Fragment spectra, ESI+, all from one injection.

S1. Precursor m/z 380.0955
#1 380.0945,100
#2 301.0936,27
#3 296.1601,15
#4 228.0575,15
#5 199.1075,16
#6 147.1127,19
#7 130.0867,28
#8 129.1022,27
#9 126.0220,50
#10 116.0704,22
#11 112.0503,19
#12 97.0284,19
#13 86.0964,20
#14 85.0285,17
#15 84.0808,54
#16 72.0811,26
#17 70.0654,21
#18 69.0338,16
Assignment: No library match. Formula: undetermined. By mass alone: 147.1127 C6H15N2O2+, 130.0867 C6H12NO2+, 129.1022 C6H13N2O+, 116.0704 C5H10NO2+, 112.0503 C4H6N3O+, 97.0284 C5H5O2+, 86.0964 C5H12N+, 85.0285 C4H5O2+, 84.0808 C5H10N+, 72.0811 C4H10N+, 70.0654 C4H8N+, 69.0338 C4H5O+. It comes off at 0.3 min.

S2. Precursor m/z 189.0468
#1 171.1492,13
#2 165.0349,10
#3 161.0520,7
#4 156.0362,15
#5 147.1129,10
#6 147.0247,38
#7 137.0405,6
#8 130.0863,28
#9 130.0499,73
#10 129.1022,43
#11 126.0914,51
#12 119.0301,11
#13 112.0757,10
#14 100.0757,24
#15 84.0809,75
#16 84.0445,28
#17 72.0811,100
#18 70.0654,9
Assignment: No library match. Formula: undetermined. By mass alone: 130.0499 C5H8NO3+, 112.0757 C6H10NO+. It comes off at 0.3 min.

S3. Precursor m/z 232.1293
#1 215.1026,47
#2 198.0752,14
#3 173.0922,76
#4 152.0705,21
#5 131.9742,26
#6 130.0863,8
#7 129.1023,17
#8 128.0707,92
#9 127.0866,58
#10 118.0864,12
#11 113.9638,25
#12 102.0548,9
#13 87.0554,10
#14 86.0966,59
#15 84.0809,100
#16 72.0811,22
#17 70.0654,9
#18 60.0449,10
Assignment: [M+H]+ of C9H17N3O4; best candidate, uncertain: N-acetylhomocitrulline, CC(=O)NC(CCCCNC(N)=O)C(=O)O. Class: Carboxylic acids and derivatives. Confidence 0.53. It comes off at 0.4 min.
Structure candidates for C9H17N3O4 [M+H]+, most likely first: N-acetylhomocitrulline, CC(=O)NC(CCCCNC(N)=O)C(=O)O (0.53) | 6-acetamido-2-(carbamoylamino)hexanoic acid, CC(=O)NCCCCC(NC(N)=O)C(=O)O (0.04) | none of these (0.43)
Peak formulas, by exact mass: m/z 215.1026 C9H15N2O4+ loss of NH3 | m/z 173.0922 C7H13N2O3+ loss of C2H5NO | m/z 152.0705 C8H10NO2+ loss of CH8N2O2 | m/z 130.0863 C6H12NO2+ | m/z 129.1023 C6H13N2O+ | m/z 128.0707 C6H10NO2+ | m/z 127.0866 C6H11N2O+ | m/z 118.0864 C5H12NO2+ | m/z 102.0548 C4H8NO2+ | m/z 87.0554 C3H7N2O+ | m/z 86.0966 C5H12N+ | m/z 84.0809 C5H10N+ | m/z 72.0811 C4H10N+ | m/z 70.0654 C4H8N+ | m/z 60.0449 C2H6NO+

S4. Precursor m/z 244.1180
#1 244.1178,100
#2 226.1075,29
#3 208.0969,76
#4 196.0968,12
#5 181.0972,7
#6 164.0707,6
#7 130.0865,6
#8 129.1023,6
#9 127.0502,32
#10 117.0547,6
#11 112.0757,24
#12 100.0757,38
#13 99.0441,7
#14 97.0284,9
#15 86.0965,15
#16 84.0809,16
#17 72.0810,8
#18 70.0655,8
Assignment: Ion formula probably C11H18NO5+. Confidence 0.63. It comes off at 0.5 min.
Peak formulas, by exact mass: m/z 244.1178 precursor | m/z 226.1075 C11H16NO4+ loss of H2O | m/z 208.0969 C11H14NO3+ loss of 2 H2O | m/z 196.0968 C10H14NO3+ loss of CH4O2 | m/z 164.0707 C9H10NO2+ loss of C2H8O3 | m/z 130.0865 C6H12NO2+ | m/z 117.0547 C5H9O3+ | m/z 112.0757 C6H10NO+ | m/z 100.0757 C5H10NO+ | m/z 99.0441 C5H7O2+ | m/z 97.0284 C5H5O2+ | m/z 86.0965 C5H12N+ | m/z 84.0809 C5H10N+ | m/z 72.0810 C4H10N+ | m/z 70.0655 C4H8N+

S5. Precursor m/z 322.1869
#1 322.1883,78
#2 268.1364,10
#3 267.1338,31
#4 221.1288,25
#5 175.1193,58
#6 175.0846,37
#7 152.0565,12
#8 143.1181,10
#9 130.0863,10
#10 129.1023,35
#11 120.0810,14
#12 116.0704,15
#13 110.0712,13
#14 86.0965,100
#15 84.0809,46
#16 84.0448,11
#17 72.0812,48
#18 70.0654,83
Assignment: Ion formula probably C15H24N5O3+. Confidence 0.52. It comes off at 0.5 min.
Structure candidates for C15H23N5O3 [M+H]+, most likely first: N=C(N)NCCCC(NC(=O)C(N)Cc1ccccc1)C(=O)O (0.11) | none of these (0.89)
Peak formulas, by exact mass: m/z 322.1883 precursor | m/z 267.1338 C11H17N5O3+• | m/z 221.1288 C12H17N2O2+ | m/z 175.1193 C6H15N4O2+ | m/z 175.0846 C8H9N5+• | m/z 152.0565 C5H6N5O+ | m/z 143.1181 C7H15N2O+ | m/z 130.0863 C6H12NO2+ | m/z 129.1023 C6H13N2O+ | m/z 120.0810 C8H10N+ | m/z 116.0704 C5H10NO2+ | m/z 110.0712 C5H8N3+ | m/z 86.0965 C5H12N+ | m/z 84.0809 C5H10N+ | m/z 84.0448 C4H6NO+ | m/z 72.0812 C4H10N+ | m/z 70.0654 C4H8N+

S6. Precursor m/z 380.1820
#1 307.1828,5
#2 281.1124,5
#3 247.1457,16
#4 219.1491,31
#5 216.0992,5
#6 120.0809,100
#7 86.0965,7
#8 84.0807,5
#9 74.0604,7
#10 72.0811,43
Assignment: Tentatively Val-Phe-Asp, CC(C)C(N)C(=O)NC(Cc1ccccc1)C(=O)NC(CC(=O)O)C(=O)O or a related isomer (C18H25N3O6, [M+H]+). Class: Polypeptides. Confidence 0.63. It comes off at 1.1 min.
Structure candidates for C18H25N3O6 [M+H]+, most likely first: Val-Phe-Asp, CC(C)C(N)C(=O)NC(Cc1ccccc1)C(=O)NC(CC(=O)O)C(=O)O (0.63) | none of these (0.37)
Peak formulas, by exact mass: m/z 281.1124 C13H17N2O5+ loss of C5H9NO | m/z 219.1491 C13H19N2O+ | m/z 120.0809 C8H10N+ | m/z 86.0965 C5H12N+ | m/z 84.0807 C5H10N+ | m/z 74.0604 C3H8NO+ | m/z 72.0811 C4H10N+

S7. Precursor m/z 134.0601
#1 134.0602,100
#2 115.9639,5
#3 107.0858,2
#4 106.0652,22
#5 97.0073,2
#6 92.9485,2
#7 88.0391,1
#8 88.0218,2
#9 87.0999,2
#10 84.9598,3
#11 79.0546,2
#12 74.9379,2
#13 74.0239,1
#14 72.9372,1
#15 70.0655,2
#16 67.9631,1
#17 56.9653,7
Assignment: C8H8NO+; most likely C8H7NO as [M+H]+. No structure assigned. Confidence 0.86. It comes off at 1.1 min.
Peak formulas, by exact mass: m/z 134.0602 precursor | m/z 106.0652 C7H8N+ loss of CO | m/z 79.0546 C6H7+ loss of C2HNO

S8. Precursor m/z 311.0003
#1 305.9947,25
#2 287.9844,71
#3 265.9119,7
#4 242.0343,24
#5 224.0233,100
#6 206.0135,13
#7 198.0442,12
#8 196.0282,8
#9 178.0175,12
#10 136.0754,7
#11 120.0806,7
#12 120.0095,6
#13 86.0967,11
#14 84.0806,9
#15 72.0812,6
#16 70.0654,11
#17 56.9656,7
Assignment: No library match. Formula: undetermined. By mass alone: 86.0967 C5H12N+, 84.0806 C5H10N+, 72.0812 C4H10N+, 70.0654 C4H8N+. It comes off at 1.2 min.

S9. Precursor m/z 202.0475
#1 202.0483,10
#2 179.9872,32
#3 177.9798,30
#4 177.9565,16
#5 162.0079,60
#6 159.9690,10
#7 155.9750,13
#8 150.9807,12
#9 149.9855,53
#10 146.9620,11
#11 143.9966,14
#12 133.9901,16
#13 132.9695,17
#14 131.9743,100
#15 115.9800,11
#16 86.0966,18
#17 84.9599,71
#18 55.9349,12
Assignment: Ion formula C9H9NNaO3+; adduct and structure open. This ion alone may not settle the call. Some main peaks are unassigned, so the spectrum may be mixed. It comes off at 1.3 min.

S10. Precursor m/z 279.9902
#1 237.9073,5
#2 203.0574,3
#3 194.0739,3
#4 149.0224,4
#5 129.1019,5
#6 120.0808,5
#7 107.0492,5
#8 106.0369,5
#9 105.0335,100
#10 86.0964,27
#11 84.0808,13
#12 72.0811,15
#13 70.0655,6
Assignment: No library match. Formula: undetermined. By mass alone: 72.0811 C4H10N+, 70.0655 C4H8N+. It comes off at 1.3 min.

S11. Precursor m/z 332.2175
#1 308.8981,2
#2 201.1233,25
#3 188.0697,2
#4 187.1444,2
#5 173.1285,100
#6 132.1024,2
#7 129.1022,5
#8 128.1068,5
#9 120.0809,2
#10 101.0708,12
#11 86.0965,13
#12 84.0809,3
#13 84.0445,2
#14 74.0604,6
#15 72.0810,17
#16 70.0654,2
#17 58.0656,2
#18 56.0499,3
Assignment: C15H30N3O5+; most likely C15H29N3O5 as [M+H]+. No structure assigned. Confidence 0.97. It comes off at 2.0 min.
Structure candidates for C15H29N3O5 [M+H]+, most likely first: Thr-Val-Leu, CC(C)CC(NC(=O)C(NC(=O)C(N)C(C)O)C(C)C)C(=O)O (0.20) | Thr-Val-Ile, CCC(C)C(NC(=O)C(NC(=O)C(N)C(C)O)C(C)C)C(=O)O (0.14) | none of these (0.66)
Peak formulas, by exact mass: m/z 201.1233 C9H17N2O3+ | m/z 173.1285 C8H17N2O2+ | m/z 129.1022 C6H13N2O+ | m/z 128.1068 C7H14NO+ | m/z 101.0708 C4H9N2O+ | m/z 86.0965 C5H12N+ | m/z 74.0604 C3H8NO+ | m/z 72.0810 C4H10N+

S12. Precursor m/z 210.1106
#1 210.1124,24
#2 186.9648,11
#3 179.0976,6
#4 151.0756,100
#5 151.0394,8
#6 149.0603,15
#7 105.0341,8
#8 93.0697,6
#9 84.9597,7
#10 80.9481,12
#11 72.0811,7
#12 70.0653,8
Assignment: Ion formula probably C9H17NNaO3+. This ion alone may not settle the call. Confidence 0.61. It comes off at 2.1 min.
Peak formulas, by exact mass: m/z 210.1124 precursor | m/z 151.0756 C9H11O2+ loss of H6NNaO | m/z 105.0341 C7H5O+ | m/z 93.0697 C7H9+ | m/z 72.0811 C4H10N+ | m/z 70.0653 C4H8N+

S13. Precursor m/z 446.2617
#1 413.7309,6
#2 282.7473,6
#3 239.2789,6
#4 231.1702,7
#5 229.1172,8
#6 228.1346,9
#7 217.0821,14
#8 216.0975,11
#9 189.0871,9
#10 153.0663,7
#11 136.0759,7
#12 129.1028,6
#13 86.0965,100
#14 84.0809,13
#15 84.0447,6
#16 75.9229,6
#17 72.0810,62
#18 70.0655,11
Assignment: Ion formula probably C19H36N5O7+. Confidence 0.63. It comes off at 2.1 min.
Peak formulas, by exact mass: m/z 231.1702 C11H23N2O3+ | m/z 228.1346 C10H18N3O3+ | m/z 217.0821 C8H13N2O5+ | m/z 216.0975 C8H14N3O4+ | m/z 189.0871 C7H13N2O4+ | m/z 153.0663 C7H9N2O2+ | m/z 136.0759 C8H10NO+ | m/z 129.1028 C6H13N2O+ | m/z 86.0965 C5H12N+ | m/z 84.0809 C5H10N+ | m/z 84.0447 C4H6NO+ | m/z 72.0810 C4H10N+ | m/z 70.0655 C4H8N+

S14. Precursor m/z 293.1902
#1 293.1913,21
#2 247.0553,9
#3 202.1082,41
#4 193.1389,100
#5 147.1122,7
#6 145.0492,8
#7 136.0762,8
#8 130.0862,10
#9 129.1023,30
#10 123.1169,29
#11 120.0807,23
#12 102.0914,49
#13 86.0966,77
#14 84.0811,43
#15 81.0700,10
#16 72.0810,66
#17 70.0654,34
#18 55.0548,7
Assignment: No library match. Formula: undetermined. By mass alone: 130.0862 C6H12NO2+, 129.1023 C6H13N2O+, 123.1169 C9H15+, 102.0914 C5H12NO+, 86.0966 C5H12N+, 84.0811 C5H10N+, 81.0700 C6H9+, 72.0810 C4H10N+, 70.0654 C4H8N+, 55.0548 C4H7+. It comes off at 2.3 min.

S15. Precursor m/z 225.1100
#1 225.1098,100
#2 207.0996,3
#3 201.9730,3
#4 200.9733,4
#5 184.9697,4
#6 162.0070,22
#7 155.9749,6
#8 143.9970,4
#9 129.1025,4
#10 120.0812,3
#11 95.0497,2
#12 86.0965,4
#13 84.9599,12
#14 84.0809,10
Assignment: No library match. Formula: undetermined. Losses from the precursor: H2O to 207.0996. By mass alone: 129.1025 C6H13N2O+, 120.0812 C8H10N+, 86.0965 C5H12N+, 84.0809 C5H10N+. It comes off at 2.5 min.

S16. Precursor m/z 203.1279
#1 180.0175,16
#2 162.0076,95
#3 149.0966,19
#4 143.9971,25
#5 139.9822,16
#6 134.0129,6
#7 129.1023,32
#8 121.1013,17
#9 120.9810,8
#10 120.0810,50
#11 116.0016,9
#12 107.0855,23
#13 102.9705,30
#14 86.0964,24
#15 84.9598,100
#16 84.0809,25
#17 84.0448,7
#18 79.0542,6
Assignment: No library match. Formula: undetermined. Losses from the precursor: 3 H2O to 149.0966. By mass alone: 129.1023 C6H13N2O+, 120.0810 C8H10N+, 86.0964 C5H12N+, 84.0809 C5H10N+. It comes off at 2.5 min.

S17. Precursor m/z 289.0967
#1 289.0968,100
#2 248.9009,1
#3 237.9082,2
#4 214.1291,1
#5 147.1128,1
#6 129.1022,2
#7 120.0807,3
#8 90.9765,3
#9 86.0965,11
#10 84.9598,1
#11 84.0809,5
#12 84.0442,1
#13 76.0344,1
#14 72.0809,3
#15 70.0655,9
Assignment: Ion formula probably C18H13N2O2+. The call may need more than this one scan. It comes off at 2.6 min.

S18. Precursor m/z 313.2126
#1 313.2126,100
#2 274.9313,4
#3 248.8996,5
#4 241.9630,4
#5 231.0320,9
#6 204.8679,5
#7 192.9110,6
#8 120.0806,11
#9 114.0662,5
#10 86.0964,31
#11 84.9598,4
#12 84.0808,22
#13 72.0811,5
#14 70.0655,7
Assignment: Ion formula probably C16H29N2O4+. Confidence 0.65. It comes off at 2.7 min.
Peak formulas, by exact mass: m/z 313.2126 precursor | m/z 120.0806 C8H10N+ | m/z 86.0964 C5H12N+ | m/z 84.0808 C5H10N+ | m/z 72.0811 C4H10N+ | m/z 70.0655 C4H8N+

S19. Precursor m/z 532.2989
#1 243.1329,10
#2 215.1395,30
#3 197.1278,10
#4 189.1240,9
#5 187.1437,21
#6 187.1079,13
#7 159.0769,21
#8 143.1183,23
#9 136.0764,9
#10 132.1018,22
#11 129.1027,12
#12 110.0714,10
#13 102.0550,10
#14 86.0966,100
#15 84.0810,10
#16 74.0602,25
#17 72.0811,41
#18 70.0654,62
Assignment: C23H42N5O9+; most likely C23H41N5O9 as [M+H]+. No structure assigned. A better scan would help confirm this. Confidence 0.77. It comes off at 2.8 min.
Peak formulas, by exact mass: m/z 243.1329 C9H17N5O3+• | m/z 215.1395 C10H19N2O3+ | m/z 197.1278 C10H17N2O2+ | m/z 189.1240 C8H17N2O3+ | m/z 187.1437 C9H19N2O2+ | m/z 187.1079 C8H15N2O3+ | m/z 159.0769 C6H11N2O3+ | m/z 143.1183 C7H15N2O+ | m/z 136.0764 C8H10NO+ | m/z 132.1018 C6H14NO2+ | m/z 129.1027 C6H13N2O+ | m/z 110.0714 C5H8N3+ | m/z 102.0550 C4H8NO2+ | m/z 86.0966 C5H12N+ | m/z 84.0810 C5H10N+ | m/z 74.0602 C3H8NO+ | m/z 72.0811 C4H10N+ | m/z 70.0654 C4H8N+

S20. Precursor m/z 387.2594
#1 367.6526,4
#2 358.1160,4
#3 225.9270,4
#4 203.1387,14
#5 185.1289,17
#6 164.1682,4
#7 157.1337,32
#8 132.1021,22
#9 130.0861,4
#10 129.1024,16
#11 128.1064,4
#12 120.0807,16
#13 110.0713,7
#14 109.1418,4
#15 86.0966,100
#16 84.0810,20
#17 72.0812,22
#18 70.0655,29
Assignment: C18H35N4O5+; most likely C18H34N4O5 as [M+H]+. No structure assigned. Confidence 0.89. It comes off at 2.8 min.
Structure candidates for C18H34N4O5 [M+H]+, most likely first: CCC(C)C(N)C(=O)NC(C)C(=O)NC(C)C(=O)NC(C(=O)O)C(C)CC (0.09) | CCC(C)C(NC(=O)C(NC(=O)C(C)NC(=O)C(C)N)C(C)CC)C(=O)O (0.06) | CCC(C)C(NC(=O)C(C)NC(=O)C(C)NC(=O)C(N)CC(C)C)C(=O)O (in silico) (0.03) | none of these (0.82)
Peak formulas, by exact mass: m/z 203.1387 C9H19N2O3+ | m/z 185.1289 C9H17N2O2+ | m/z 157.1337 C8H17N2O+ | m/z 132.1021 C6H14NO2+ | m/z 130.0861 C6H12NO2+ | m/z 129.1024 C6H13N2O+ | m/z 120.0807 C8H10N+ | m/z 110.0713 C5H8N3+ | m/z 86.0966 C5H12N+ | m/z 84.0810 C5H10N+ | m/z 72.0812 C4H10N+ | m/z 70.0655 C4H8N+

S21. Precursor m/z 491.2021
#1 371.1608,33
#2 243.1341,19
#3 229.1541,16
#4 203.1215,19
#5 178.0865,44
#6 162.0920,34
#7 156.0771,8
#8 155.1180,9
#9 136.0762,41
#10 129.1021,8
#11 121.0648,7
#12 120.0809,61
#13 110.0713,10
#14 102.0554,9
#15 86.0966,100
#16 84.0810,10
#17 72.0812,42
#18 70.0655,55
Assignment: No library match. Candidate ion formulas, none certain: C24H31N2O9+ (score 0.48, explains 89%). By mass alone: 156.0771 C6H10N3O2+, 155.1180 C8H15N2O+, 136.0762 C8H10NO+, 129.1021 C6H13N2O+, 121.0648 C8H9O+, 120.0809 C8H10N+, 110.0713 C5H8N3+, 102.0554 C4H8NO2+, 86.0966 C5H12N+, 84.0810 C5H10N+, 72.0812 C4H10N+, 70.0655 C4H8N+. It comes off at 2.9 min.

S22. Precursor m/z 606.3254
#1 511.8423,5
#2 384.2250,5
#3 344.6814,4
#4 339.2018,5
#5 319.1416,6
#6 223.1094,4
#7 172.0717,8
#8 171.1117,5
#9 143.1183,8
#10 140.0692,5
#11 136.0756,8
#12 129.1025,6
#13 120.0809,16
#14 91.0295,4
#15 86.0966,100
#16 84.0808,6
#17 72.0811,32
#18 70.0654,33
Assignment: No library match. Formula: undetermined. By mass alone: 172.0717 C6H10N3O3+, 143.1183 C7H15N2O+, 136.0756 C8H10NO+, 129.1025 C6H13N2O+, 120.0809 C8H10N+, 86.0966 C5H12N+, 84.0808 C5H10N+, 72.0811 C4H10N+, 70.0654 C4H8N+. It comes off at 3.1 min.

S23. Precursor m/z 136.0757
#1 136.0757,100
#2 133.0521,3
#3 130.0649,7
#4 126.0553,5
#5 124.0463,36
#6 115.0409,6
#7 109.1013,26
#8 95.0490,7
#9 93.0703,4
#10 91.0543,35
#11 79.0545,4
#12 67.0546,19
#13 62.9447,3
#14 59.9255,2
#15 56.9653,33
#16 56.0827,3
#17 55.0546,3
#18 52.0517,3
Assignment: Ion formula C8H10NO+; adduct and structure open. It comes off at 3.1 min.

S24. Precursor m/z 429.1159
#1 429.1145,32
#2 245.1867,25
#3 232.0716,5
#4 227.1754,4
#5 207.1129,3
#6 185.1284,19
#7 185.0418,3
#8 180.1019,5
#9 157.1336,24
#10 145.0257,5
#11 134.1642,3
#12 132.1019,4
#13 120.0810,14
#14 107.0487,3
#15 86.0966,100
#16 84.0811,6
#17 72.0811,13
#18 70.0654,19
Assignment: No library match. Formula: undetermined. By mass alone: 157.1336 C8H17N2O+, 120.0810 C8H10N+, 86.0966 C5H12N+, 84.0811 C5H10N+, 72.0811 C4H10N+, 70.0654 C4H8N+. It comes off at 3.3 min.

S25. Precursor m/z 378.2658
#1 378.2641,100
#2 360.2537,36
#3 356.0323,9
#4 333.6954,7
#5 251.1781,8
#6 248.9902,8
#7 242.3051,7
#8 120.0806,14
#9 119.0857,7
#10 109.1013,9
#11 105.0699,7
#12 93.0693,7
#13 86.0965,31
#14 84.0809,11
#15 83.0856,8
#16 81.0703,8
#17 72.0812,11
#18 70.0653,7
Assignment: Ion formula probably C22H36NO4+. A better scan would help confirm this. Confidence 0.83. It comes off at 3.4 min.
Peak formulas, by exact mass: m/z 378.2641 precursor | m/z 360.2537 C22H34NO3+ loss of H2O | m/z 120.0806 C8H10N+ | m/z 119.0857 C9H11+ | m/z 109.1013 C8H13+ | m/z 105.0699 C8H9+ | m/z 93.0693 C7H9+ | m/z 86.0965 C5H12N+ | m/z 84.0809 C5H10N+ | m/z 83.0856 C6H11+ | m/z 81.0703 C6H9+ | m/z 72.0812 C4H10N+ | m/z 70.0653 C4H8N+

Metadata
Sample origin: Rattus norvegicus
Mass spectrometer: maXis
Study design: Fecal metabolomics of male F344 rats fed a control diet or a prebiotic Test diet, sampled at postnatal days 70 and 91. Some rats were exposed to inescapable tail shock stress before the second sampling. The study asks whether diet and stress change the fecal metabolome.
Material: feces
Method: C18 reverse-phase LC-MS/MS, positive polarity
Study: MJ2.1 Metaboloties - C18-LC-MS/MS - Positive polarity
Keywords: MJ2.1 metabolites
MassIVE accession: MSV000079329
